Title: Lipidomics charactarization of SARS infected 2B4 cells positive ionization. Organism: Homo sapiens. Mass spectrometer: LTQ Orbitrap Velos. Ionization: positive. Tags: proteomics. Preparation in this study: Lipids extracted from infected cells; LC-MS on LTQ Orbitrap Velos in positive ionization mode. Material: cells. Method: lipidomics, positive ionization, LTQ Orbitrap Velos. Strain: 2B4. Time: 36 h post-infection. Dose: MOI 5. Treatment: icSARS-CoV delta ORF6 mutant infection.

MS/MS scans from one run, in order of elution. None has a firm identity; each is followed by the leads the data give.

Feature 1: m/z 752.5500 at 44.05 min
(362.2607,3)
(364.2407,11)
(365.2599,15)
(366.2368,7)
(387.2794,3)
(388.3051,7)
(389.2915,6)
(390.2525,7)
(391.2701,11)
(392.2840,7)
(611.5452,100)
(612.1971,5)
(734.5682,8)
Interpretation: Best ion formula, uncertain: C43H79NO7P+. A better scan would help confirm this. Estimated probability 0.74.
Assigned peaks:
611.5452 C38H76O3P+

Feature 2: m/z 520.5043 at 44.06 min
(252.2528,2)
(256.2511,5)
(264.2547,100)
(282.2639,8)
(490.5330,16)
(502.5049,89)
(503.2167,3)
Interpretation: Composition C34H66NO2+; not identified further. A better scan would help confirm this. Much of the strong signal is not assigned to this ion.

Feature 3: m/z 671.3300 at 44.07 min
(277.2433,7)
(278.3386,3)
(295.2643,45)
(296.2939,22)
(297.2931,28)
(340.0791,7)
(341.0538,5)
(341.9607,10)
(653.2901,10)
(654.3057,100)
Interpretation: Precursor loses NH3 to 654.3057. Ranked ion formulas (unconfirmed): C37H49F2N2O5S+ (score 0.09, explains 93%). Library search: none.

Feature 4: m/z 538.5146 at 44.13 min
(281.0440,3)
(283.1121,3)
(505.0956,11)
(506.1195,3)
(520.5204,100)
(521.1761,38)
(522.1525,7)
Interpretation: Composition C34H68NO3+; not identified further. A better scan would help confirm this. Much of the strong signal is not assigned to this ion.

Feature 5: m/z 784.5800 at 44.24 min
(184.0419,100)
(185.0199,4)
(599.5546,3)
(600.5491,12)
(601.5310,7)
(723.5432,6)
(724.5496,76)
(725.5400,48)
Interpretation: Likely formula C44H82NO8P ([M+H]+, ion C44H83NO8P+). A better scan would help confirm this. Estimated probability 0.76.
Assigned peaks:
725.5400 C42H78O7P+ (loss of C2H5NO)

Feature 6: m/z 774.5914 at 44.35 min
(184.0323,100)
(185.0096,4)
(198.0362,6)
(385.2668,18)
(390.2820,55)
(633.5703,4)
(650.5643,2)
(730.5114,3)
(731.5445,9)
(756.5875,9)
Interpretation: Best ion formula, uncertain: C43H85NO8P+. A better scan would help confirm this.

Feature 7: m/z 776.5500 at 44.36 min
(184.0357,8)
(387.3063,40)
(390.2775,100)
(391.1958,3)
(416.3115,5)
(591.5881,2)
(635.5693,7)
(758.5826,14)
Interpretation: Best ion formula, uncertain: C45H79NO7P+. Class: Glycerophospholipids. A better scan would help confirm this. Estimated probability 0.85.
Assigned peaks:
184.0357 C4H11NO5P+
416.3115 C26H42NO3+

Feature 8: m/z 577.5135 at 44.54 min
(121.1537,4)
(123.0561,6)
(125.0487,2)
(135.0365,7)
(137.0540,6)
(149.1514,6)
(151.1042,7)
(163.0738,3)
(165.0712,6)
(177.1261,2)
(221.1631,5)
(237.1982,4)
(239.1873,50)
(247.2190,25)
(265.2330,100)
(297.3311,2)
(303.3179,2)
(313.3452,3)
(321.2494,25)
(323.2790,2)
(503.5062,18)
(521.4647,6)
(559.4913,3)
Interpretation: Best ion formula, uncertain: C37H69O4+. A better scan would help confirm this.

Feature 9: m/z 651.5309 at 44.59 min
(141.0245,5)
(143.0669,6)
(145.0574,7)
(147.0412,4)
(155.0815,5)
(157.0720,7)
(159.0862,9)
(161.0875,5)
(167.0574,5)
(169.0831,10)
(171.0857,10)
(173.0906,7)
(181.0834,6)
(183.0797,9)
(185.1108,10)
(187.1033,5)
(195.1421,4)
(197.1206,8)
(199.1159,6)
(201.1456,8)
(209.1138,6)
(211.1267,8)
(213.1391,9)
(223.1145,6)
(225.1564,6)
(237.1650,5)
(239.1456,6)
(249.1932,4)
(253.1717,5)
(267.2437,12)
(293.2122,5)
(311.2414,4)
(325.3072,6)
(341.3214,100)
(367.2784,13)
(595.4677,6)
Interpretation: Likely formula C43H72O5 ([M+H-H2O]+, ion C43H71O4+). Class: Glycerolipids. A better scan would help confirm this. Estimated probability 0.82.
Assigned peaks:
169.0831 C9H13O3+
181.0834 C10H13O3+
183.0797 C13H11O+
201.1456 C11H21O3+
209.1138 C12H17O3+
237.1650 C18H21+
293.2122 C18H29O3+
325.3072 C21H41O2+
341.3214 C25H41+
367.2784 C22H39O4+
595.4677 C39H63O4+ (loss of C4H8)

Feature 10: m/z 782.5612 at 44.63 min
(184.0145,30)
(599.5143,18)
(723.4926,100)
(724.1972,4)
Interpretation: A weak lead: PC 34:1, C42H82NO8P, [M+Na]+. A better scan would help confirm this. Estimated probability 0.62.
Assigned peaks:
723.4926 C39H73NaO8P+ (loss of C3H9N)

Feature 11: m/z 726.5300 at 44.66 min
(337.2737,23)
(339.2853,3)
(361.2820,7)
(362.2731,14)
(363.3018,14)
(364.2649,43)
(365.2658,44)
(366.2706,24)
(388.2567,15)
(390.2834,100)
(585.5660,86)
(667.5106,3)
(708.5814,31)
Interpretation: Best ion formula, uncertain: C41H75NO7P+. What was isolated is the M+2 isotope of that ion.

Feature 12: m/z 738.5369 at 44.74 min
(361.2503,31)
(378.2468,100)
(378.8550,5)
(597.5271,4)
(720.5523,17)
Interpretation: Best ion formula, uncertain: C42H77NO7P+. A better scan would help confirm this.

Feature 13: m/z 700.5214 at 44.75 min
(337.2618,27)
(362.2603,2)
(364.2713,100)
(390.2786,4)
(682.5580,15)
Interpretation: Best ion formula, uncertain: C39H75NO7P+. Class: Glycerophospholipids. A better scan would help confirm this. Estimated probability 0.88.

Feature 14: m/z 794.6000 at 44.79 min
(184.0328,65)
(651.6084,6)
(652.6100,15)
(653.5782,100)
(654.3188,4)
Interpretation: Best ion formula, uncertain: C46H85NO7P+. Estimated probability 0.71.
Assigned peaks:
651.6084 C45H79O2+

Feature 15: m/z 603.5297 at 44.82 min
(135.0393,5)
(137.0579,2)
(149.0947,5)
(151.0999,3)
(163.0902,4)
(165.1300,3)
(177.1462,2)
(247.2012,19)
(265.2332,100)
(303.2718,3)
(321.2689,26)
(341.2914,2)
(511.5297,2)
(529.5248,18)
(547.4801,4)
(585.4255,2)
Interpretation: Composition C39H71O4+; not identified further. A better scan would help confirm this. Much of the strong signal is not assigned to this ion.

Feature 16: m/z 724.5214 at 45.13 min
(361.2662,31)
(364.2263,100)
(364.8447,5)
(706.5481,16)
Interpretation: Best ion formula, uncertain: C41H75NO7P+. Class: Glycerophospholipids. A better scan would help confirm this. Estimated probability 0.77.
